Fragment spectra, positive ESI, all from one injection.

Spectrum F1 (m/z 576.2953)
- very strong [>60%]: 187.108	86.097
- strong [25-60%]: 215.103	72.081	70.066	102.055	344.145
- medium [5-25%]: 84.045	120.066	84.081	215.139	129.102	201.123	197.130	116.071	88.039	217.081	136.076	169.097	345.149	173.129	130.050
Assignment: Fragments with one fitting formula: 173.129 C8H17N2O2+, 136.076 C8H10NO+, 130.050 C5H8NO3+, 120.066 C4H10NO3+, 116.071 C5H10NO2+, 102.055 C4H8NO2+, 88.039 C3H6NO2+, 86.097 C5H12N+, 84.081 C5H10N+, 84.045 C4H6NO+, 72.081 C4H10N+, 70.066 C4H8N+. Candidate ion formulas, none certain: C26H46N3O9S+, score 0.14. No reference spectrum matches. tR 116 s.

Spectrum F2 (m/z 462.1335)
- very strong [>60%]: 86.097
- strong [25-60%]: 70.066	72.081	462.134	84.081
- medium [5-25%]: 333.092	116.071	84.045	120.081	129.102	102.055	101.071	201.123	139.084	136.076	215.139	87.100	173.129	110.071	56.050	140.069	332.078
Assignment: Mass differences fit C5H7NO3 to 333.092. Candidate ion formulas, none certain: C21H24N3O7S+, score 0.50. The first would be C21H23N3O7S as [M+H]+. If C21H24N3O7S+: main product ions: 333.092 C16H17N2O4S+, 332.078 C16H14NO7+, 201.123 C9H17N2O3+, 173.129 C8H17N2O2+, 136.076 C8H10NO+, 129.102 C6H13N2O+, 120.081 C8H10N+, 116.071 C5H10NO2+, 110.071 C5H8N3+, 102.055 C4H8NO2+, 101.071 C4H9N2O+, 86.097 C5H12N+, 84.081 C5H10N+, 84.045 C4H6NO+, 72.081 C4H10N+, 70.066 C4H8N+, 56.050 C3H6N+. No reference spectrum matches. tR 118 s.

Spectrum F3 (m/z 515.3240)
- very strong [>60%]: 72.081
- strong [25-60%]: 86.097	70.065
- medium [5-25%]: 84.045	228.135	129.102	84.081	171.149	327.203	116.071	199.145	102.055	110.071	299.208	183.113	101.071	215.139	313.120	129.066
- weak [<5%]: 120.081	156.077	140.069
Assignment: Fragments with one fitting formula: 171.149 C9H19N2O+, 129.102 C6H13N2O+, 129.066 C5H9N2O2+, 116.071 C5H10NO2+, 110.071 C5H8N3+, 102.055 C4H8NO2+, 101.071 C4H9N2O+, 86.097 C5H12N+, 84.081 C5H10N+, 84.045 C4H6NO+, 72.081 C4H10N+, 70.065 C4H8N+. Candidate ion formulas, none certain: C28H43N4O5+, score 0.08. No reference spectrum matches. tR 118 s.

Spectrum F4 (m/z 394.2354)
- very strong [>60%]: 86.097 [C5H12N+]	185.165 [C10H21N2O+]
- strong [25-60%]: 72.081 [C4H10N+]	213.160 [C11H21N2O2+ (C9H11NO3 lost)]
- medium [5-25%]: 234.113 [C13H16NO3+ (C7H16N2O2 lost)]	182.081 [C9H12NO3+]	120.081 [C8H10N+]	359.160	341.150	186.168	116.071 [C5H10NO2+]	70.065 [C4H8N+]	87.100	136.076 [C8H10NO+]	129.102 [C6H13N2O+]
- weak [<5%]: 84.081 [C5H10N+]	198.091 [C13H12NO+ (C7H20N2O4 lost)]	281.149	214.164	165.055	233.166	377.172
Assignment: Likely formula C20H31N3O5 ([M+H]+, ion C20H32N3O5+). Class: Polypeptides. tR 118 s.
Chance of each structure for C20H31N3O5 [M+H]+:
- Ile-Val-Tyr, CCC(C)C(N)C(=O)NC(C(=O)NC(Cc1ccc(O)cc1)C(=O)O)C(C)C 0.06
- Val-Ile-Tyr, CCC(C)C(NC(=O)C(N)C(C)C)C(=O)NC(Cc1ccc(O)cc1)C(=O)O 0.05
- other 0.89

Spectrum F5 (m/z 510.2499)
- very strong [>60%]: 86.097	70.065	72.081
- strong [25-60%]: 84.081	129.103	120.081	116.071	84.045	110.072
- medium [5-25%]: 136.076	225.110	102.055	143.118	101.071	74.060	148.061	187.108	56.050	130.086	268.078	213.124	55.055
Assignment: Fragments with one fitting formula: 143.118 C7H15N2O+, 129.103 C6H13N2O+, 120.081 C8H10N+, 116.071 C5H10NO2+, 102.055 C4H8NO2+, 101.071 C4H9N2O+, 86.097 C5H12N+, 84.081 C5H10N+, 84.045 C4H6NO+, 74.060 C3H8NO+, 72.081 C4H10N+, 70.065 C4H8N+, 56.050 C3H6N+, 55.055 C4H7+. Formula: undetermined. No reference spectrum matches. tR 120 s.

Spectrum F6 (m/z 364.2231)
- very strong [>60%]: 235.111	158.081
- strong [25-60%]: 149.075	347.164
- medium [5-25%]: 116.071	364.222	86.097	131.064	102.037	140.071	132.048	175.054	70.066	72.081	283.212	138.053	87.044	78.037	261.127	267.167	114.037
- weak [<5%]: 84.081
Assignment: Ion formula probably C17H31N3NaO4+. This ion alone may not settle the call. tR 120 s.

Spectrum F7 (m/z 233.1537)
- very strong [>60%]: 146.060	233.153 [precursor]
- strong [25-60%]: 192.066	173.133 [C13H17+ (C2H4O2 lost)]	133.101 [C10H13+ (C5H8O2 lost)]
- medium [5-25%]: 215.143 [C15H19O+ (H2O lost)]	135.080 [C9H11O+ (C6H10O lost)]	105.070 [C8H9+ (C7H12O2 lost)]	119.086 [C9H11+ (C6H10O2 lost)]	71.049 [C4H7O+ (C11H14O lost)]	131.085 [C10H11+ (C5H10O2 lost)]	187.148 [C14H19+ (CH2O2 lost)]	107.086 [C8H11+ (C7H10O2 lost)]	145.101 [C11H13+ (C4H8O2 lost)]	147.064	174.136	193.070	84.081	93.070 [C7H9+ (C8H12O2 lost)]	171.117 [C13H15+ (C2H6O2 lost)]	86.096	197.133 [C15H17+ (2 H2O lost)]
Assignment: Ion formula C15H21O2+; adduct and structure open. tR 120 s.

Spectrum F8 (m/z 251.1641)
- very strong [>60%]: 251.164 [precursor]
- strong [25-60%]: 233.154 [C15H21O2+ (H2O lost)]	95.086 [C7H11+ (C8H12O3 lost)]	205.159 [C14H21O+ (CH2O2 lost)]	81.070 [C6H9+ (C9H14O3 lost)]	133.101 [C10H13+ (C5H10O3 lost)]	107.086 [C8H11+ (C7H12O3 lost)]	173.133 [C13H17+ (C2H6O3 lost)]	93.070 [C7H9+ (C8H14O3 lost)]	193.122 [C12H17O2+ (C3H6O lost)]	145.101 [C11H13+ (C4H10O3 lost)]
- medium [5-25%]: 105.070 [C8H9+ (C7H14O3 lost)]	119.086 [C9H11+ (C6H12O3 lost)]	132.048	147.117 [C11H15+ (C4H8O3 lost)]	187.149 [C14H19+ (CH2O2 + H2O lost)]	159.117 [C12H15+ (C3H8O3 lost)]	207.138 [C13H19O2+ (C2H4O lost)]	104.107	163.112 [C11H15O+ (C4H8O2 lost)]	215.144 [C15H19O+ (2 H2O lost)]	175.112 [C12H15O+ (C3H8O2 lost)]
Assignment: Likely formula C15H22O3 ([M+H]+, ion C15H23O3+). tR 121 s.

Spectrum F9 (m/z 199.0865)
- very strong [>60%]: 181.076 [C12H9N2+ (H2O lost)]	199.087 [precursor]
- medium [5-25%]: 128.951	182.080	146.962	125.003	158.962	74.097
- weak [<5%]: 135.945	158.003	153.956	154.034	106.992	88.969	55.935	125.961
Assignment: Likely formula C12H10N2O ([M+H]+, ion C12H11N2O+). tR 121 s.
Chance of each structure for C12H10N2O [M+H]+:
- OCc1nccc2c1[nH]c1ccccc12 0.07
- 9H-pyrido[3,4-b]indol-3-ylmethanol, OCc1cc2c(cn1)[nH]c1ccccc12 0.04
- other 0.89

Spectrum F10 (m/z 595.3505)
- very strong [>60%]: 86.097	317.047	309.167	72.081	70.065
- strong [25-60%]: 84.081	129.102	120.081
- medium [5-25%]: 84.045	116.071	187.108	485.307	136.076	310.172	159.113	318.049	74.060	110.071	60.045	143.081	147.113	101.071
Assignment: Fragments with one fitting formula: 147.113 C6H15N2O2+, 143.081 C6H11N2O2+, 120.081 C8H10N+, 116.071 C5H10NO2+, 110.071 C5H8N3+, 101.071 C4H9N2O+, 86.097 C5H12N+, 84.081 C5H10N+, 84.045 C4H6NO+, 74.060 C3H8NO+, 72.081 C4H10N+, 70.065 C4H8N+, 60.045 C2H6NO+. Formula: undetermined. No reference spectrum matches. tR 121 s.

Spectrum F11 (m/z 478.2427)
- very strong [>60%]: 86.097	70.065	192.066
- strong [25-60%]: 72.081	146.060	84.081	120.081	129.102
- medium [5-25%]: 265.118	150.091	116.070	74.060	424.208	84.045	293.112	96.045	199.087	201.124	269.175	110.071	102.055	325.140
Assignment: Fragments with one fitting formula: 120.081 C8H10N+, 116.070 C5H10NO2+, 110.071 C5H8N3+, 102.055 C4H8NO2+, 96.045 C5H6NO+, 86.097 C5H12N+, 84.081 C5H10N+, 84.045 C4H6NO+, 74.060 C3H8NO+, 72.081 C4H10N+, 70.065 C4H8N+. Formula: undetermined. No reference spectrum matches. tR 121 s.

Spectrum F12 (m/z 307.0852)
- very strong [>60%]: 307.085 [precursor]
- strong [25-60%]: 204.044 [C6H10N3O3S+ (C7H5N lost)]	124.087 [C6H10N3+ from *Nc1nc(C)cc(C)n1]
- medium [5-25%]: 184.006 [C7H6NO3S+ from *S(=O)(=O)c1ccc(NC=O)cc1]	241.109 [C13H13N4O+ (H2O2S lost)]	123.079 [C6H9N3+•]	136.039 [C7H6NO2+ (C6H9N3OS lost)]	148.051 [C7H6N3O+ (C6H9NO2S lost)]	120.044 [C7H6NO+ from *c1ccc(NC=O)cc1]
- weak [<5%]: 93.034 [C6H5O+]	138.055 [C7H8NO2+ (C6H7N3OS lost)]	205.047	122.071 [C6H8N3+ from *Nc1nc(C)cc(C)n1]	65.039 [C5H5+]	125.091	108.045 [C6H6NO+ (C7H9N3O2S lost)]	242.112	185.010	186.033	213.114	95.060	125.071
Assignment: [M+H]+ of C13H14N4O3S, probably Cc1cc(C)nc(NS(=O)(=O)c2ccc(NC=O)cc2)n1. Class: Benzene and substituted derivatives. tR 122 s.
Chance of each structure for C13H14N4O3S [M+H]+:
- Cc1cc(C)nc(NS(=O)(=O)c2ccc(NC=O)cc2)n1 0.73
- other 0.27

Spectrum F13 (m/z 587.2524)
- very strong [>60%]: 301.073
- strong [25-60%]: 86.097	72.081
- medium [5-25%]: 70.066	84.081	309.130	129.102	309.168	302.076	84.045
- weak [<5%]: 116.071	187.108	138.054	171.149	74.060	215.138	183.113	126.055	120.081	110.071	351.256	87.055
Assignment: Fragments with one fitting formula: 129.102 C6H13N2O+, 86.097 C5H12N+, 84.081 C5H10N+, 84.045 C4H6NO+, 72.081 C4H10N+, 70.066 C4H8N+. Formula: undetermined. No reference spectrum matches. tR 122 s.

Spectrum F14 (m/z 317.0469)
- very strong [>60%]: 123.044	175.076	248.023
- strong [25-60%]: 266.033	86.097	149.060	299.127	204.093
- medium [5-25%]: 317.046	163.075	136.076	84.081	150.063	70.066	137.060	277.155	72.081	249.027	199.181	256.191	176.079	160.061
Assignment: Fragments with one fitting formula: 123.044 C7H7O2+, 86.097 C5H12N+, 84.081 C5H10N+, 72.081 C4H10N+, 70.066 C4H8N+. Formula: undetermined. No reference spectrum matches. tR 124 s.

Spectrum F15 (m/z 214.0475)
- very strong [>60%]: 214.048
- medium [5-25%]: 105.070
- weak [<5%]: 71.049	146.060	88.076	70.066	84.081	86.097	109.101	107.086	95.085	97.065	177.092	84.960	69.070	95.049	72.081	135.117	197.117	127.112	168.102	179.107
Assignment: Likely formula C10H9NO3 ([M+Na]+, ion C10H9NNaO3+). tR 125 s.

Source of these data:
Sample origin: Mus musculus
MS platform: Q Exactive
Strain: C57BL/6N
Material: feces
Method: C18 UHPLC, Q Exactive, positive mode
Study: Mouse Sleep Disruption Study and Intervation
Tags: Sleep Disruption
